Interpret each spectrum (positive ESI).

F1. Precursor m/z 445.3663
[282.2797,28],[270.2824,16],[231.1384,19] (C15H19O2+),[205.1221,30] (C13H17O2+),[203.1063,17] (C13H15O2+),[191.1024,17],[189.0906,18] (C12H13O2+),[165.0902,100] (C10H13O2+),[149.0941,25],[147.1183,21]
Interpretation: Tentative composition C29H49O3+. Class: Prenol lipids. Observed at 11.1 min.

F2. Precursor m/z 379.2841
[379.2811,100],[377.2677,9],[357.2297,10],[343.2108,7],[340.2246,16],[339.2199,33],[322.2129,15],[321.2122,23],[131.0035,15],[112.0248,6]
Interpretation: Ion formula C21H40NaO4+; adduct and structure open. This ion alone may not settle the call. Observed at 10.7 min.

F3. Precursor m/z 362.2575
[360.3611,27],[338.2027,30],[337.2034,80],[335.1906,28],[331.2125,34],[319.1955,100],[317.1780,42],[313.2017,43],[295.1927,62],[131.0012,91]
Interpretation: No confident formula. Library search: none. Observed at 10.5 min.

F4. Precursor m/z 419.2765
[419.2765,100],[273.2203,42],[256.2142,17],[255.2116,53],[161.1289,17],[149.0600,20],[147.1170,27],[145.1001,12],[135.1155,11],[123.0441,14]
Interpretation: Low-mass fragments fit 147.1170 C11H15+, 145.1001 C11H13+, 135.1155 C10H15+, 123.0441 C7H7O2+. No confident formula. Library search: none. Observed at 11.2 min.

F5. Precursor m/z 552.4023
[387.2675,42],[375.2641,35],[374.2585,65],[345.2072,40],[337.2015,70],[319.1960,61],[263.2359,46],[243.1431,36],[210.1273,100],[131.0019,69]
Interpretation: Ion formula C28H59NO7P+; adduct and structure open. A better scan would help confirm this. Observed at 10.6 min.

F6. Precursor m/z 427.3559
[409.3460,58] (C29H45O+),[215.1786,65] (C16H23+),[201.1636,100] (C15H21+),[177.1632,49] (C13H21+),[175.1474,59] (C13H19+),[165.0906,91] (C10H13O2+),[161.1305,73],[159.1172,51],[147.1162,53] (C11H15+),[133.1005,65] (C10H13+)
Interpretation: Tentative composition C29H47O2+. Observed at 11.3 min.

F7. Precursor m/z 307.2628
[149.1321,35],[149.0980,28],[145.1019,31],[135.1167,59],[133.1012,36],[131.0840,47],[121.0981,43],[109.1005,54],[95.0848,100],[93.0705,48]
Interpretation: Ion formula C20H35O2+; adduct and structure open. A better scan would help confirm this. Observed at 11.3 min.

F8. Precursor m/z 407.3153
[390.3070,11],[389.3037,22] (C25H41O3+),[361.3120,9],[201.1561,8],[163.0763,11],[149.0591,6] (C9H9O2+),[137.0592,6] (C8H9O2+),[124.0463,9],[123.0434,100] (C7H7O2+),[109.0986,7]
Interpretation: C25H43O4+; most likely C25H42O4 as [M+H]+. No structure assigned. Observed at 10.5 min.

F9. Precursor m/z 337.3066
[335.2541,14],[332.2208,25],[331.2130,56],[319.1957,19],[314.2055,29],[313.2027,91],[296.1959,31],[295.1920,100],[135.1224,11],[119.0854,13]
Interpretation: Low-mass fragments fit 119.0854 C9H11+. No confident formula. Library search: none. Observed at 11.3 min.

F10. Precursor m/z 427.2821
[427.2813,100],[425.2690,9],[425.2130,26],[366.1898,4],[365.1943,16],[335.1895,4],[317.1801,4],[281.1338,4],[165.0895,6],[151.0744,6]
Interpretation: Ion formula C25H40NaO4+; adduct and structure open. This ion alone may not settle the call. Observed at 10.4 min.

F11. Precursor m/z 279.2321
[149.1312,19] (C11H17+),[145.1001,21] (C11H13+),[137.1318,17] (C10H17+),[133.1008,21] (C10H13+),[131.0863,17],[123.1158,29] (C9H15+),[109.1011,66] (C8H13+),[107.0834,32],[95.0856,100] (C7H11+),[93.0687,16] (C7H9+)
Interpretation: A weak lead: FA 18:3, C18H30O2, [M+H]+. Observed at 10.4 min.

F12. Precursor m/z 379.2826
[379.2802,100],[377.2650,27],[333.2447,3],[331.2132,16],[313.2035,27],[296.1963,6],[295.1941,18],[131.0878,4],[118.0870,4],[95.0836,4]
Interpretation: No confident formula. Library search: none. Observed at 11.3 min.

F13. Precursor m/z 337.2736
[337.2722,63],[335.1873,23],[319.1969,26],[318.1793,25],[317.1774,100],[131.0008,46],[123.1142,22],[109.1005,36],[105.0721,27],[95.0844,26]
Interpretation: Tentative composition C21H37O3+. Some main peaks are unassigned, so the spectrum may be mixed. Observed at 10.4 min.

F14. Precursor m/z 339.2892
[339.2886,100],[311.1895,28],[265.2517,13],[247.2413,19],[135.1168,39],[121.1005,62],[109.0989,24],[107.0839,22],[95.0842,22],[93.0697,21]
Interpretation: Ion formula C21H39O3+; adduct and structure open. Observed at 10.7 min.

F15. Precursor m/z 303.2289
[235.1680,45],[203.1402,45] (C12H20NaO+),[175.1468,49] (C13H19+),[157.0999,47],[149.1312,48] (C11H17+),[147.1164,100] (C11H15+),[133.0988,84],[121.1000,65] (C9H13+),[119.0849,88] (C9H11+),[117.0673,50]
Interpretation: A weak lead: FA 18:2, C18H32O2, [M+Na]+. This ion alone may not settle the call. Observed at 10.9 min.

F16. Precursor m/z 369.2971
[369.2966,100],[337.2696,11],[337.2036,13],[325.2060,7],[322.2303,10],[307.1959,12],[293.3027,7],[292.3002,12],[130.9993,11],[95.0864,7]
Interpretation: Losses from the precursor: CH4O to 337.2696. No confident formula. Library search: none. Observed at 10.3 min.

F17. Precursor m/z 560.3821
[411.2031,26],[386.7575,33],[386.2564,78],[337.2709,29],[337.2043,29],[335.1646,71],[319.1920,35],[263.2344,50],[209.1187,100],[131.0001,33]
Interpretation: No confident formula. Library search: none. Observed at 10.2 min.

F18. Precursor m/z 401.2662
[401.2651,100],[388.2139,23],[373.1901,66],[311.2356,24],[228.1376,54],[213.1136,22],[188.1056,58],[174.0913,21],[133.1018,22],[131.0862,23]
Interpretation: No confident formula. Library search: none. Observed at 10.2 min.

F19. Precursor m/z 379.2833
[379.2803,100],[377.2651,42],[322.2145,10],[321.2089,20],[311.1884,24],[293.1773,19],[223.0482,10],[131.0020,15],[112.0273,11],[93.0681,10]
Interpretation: Ion formula C21H40NaO4+; adduct and structure open. This ion alone may not settle the call. Observed at 10.7 min.

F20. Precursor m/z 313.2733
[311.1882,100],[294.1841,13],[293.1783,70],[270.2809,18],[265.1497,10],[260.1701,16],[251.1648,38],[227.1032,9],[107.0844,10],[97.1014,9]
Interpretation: Tentative composition C19H37O3+. Some main peaks are unassigned, so the spectrum may be mixed. Observed at 10.6 min.

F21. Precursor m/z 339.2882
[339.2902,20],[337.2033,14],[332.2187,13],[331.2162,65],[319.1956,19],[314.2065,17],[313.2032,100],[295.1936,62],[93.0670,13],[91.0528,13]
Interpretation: No confident formula. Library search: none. Observed at 11.3 min.

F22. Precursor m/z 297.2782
[265.2521,25] (C18H33O+),[247.2416,32] (C18H31+),[149.1312,45] (C11H17+),[135.1150,100],[121.1001,47] (C9H13+),[109.1003,35] (C8H13+),[107.0857,55] (C8H11+),[97.0647,29] (C6H9O+),[95.0850,43] (C7H11+),[93.0684,30]
Interpretation: Ion formula C19H37O2+; adduct and structure open. Class: Fatty Acyls. Observed at 11.0 min.

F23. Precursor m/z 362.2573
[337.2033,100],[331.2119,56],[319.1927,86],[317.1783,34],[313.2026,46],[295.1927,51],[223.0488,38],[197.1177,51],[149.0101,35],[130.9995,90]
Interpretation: No confident formula. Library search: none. Observed at 10.5 min.

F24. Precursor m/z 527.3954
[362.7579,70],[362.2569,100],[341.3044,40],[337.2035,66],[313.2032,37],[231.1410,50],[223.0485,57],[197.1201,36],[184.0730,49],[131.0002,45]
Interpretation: No confident formula. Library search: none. Observed at 10.5 min.

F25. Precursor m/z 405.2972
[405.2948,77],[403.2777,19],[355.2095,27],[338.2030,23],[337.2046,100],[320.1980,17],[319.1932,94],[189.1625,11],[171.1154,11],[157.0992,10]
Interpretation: Low-mass fragments fit 171.1154 C13H15+. No confident formula. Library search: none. Observed at 11.0 min.

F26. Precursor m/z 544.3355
[487.2777,31] (C23H45NaO7P+),[486.2655,21],[485.2621,95] (C23H43NaO7P+),[483.2451,63],[376.7723,14],[339.2886,20] (C21H39O3+),[337.2724,15] (C21H37O3+),[184.0727,100],[146.9796,42],[104.1052,64]
Interpretation: Tentative composition C26H52NNaO7P+. Class: Glycerophospholipids. Observed at 11.4 min.

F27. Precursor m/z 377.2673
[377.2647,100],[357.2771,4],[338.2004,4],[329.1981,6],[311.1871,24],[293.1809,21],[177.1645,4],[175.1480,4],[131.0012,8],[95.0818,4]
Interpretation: No confident formula. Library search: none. Observed at 10.6 min.

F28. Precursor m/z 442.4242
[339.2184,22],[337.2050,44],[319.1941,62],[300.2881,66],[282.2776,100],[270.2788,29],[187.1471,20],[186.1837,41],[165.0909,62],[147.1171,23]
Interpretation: C27H56NO3+; most likely C27H55NO3 as [M+H]+. No structure assigned. Observed at 11.1 min.

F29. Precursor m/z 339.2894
[339.2885,100] (C21H39O3+ (precursor)),[149.1313,16] (C11H17+),[139.1118,14] (C9H15O+),[135.1163,56] (C10H15+),[121.1008,33] (C9H13+),[109.1016,21] (C8H13+),[107.0849,26] (C8H11+),[95.0837,45],[93.0684,13],[91.0536,19] (C7H7+)
Interpretation: C21H39O3+; most likely C21H40O4 as [M+H-H2O]+. No structure assigned. Observed at 10.7 min.

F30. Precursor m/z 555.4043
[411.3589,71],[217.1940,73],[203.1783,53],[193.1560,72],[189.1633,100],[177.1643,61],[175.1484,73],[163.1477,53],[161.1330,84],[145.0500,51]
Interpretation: Low-mass fragments fit 163.1477 C12H19+. No confident formula. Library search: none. Observed at 11.2 min.

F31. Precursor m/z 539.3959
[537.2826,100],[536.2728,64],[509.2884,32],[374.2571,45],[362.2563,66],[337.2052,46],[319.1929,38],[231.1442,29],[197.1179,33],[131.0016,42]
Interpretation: No confident formula. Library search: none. Observed at 10.5 min.

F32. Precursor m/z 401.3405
[191.1070,12] (C12H15O2+),[178.0939,3],[177.0903,30] (C11H13O2+),[163.0736,13],[151.0754,5] (C9H11O2+),[149.0965,3],[138.0616,9],[137.0593,100] (C8H9O2+),[111.1151,2],[109.0644,5] (C7H9O+)
Interpretation: Ion formula C27H45O2+; adduct and structure open. Class: Prenol lipids. A better scan would help confirm this. Observed at 11.4 min.
Chance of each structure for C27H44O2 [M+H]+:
CC(=CCCC1(C)CCc2cc(O)cc(C)c2O1)CCCC(C)CCCC(C)C: 0.30
other: 0.70

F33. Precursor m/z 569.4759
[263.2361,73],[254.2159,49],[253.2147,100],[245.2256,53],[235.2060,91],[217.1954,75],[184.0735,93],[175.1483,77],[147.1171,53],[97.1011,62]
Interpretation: Low-mass fragments fit 147.1171 C11H15+, 97.1011 C7H13+. No confident formula. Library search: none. Observed at 11.2 min.

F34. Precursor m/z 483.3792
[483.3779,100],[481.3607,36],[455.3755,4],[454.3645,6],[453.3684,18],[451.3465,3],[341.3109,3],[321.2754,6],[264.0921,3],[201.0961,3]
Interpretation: Losses from the precursor: CH2O to 453.3684. Tentative formulas, best first: C27H51N2O5+, score 0.24. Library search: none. Observed at 11.0 min.

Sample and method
Organism: Mus musculus
MS platform: maXis
Preparation in this study: Aqueous and organic extraction fractions; LC-MS on a Bruker maXis QTOF.
Sample metadata: extract: aqueous
Study: Mouse dataset
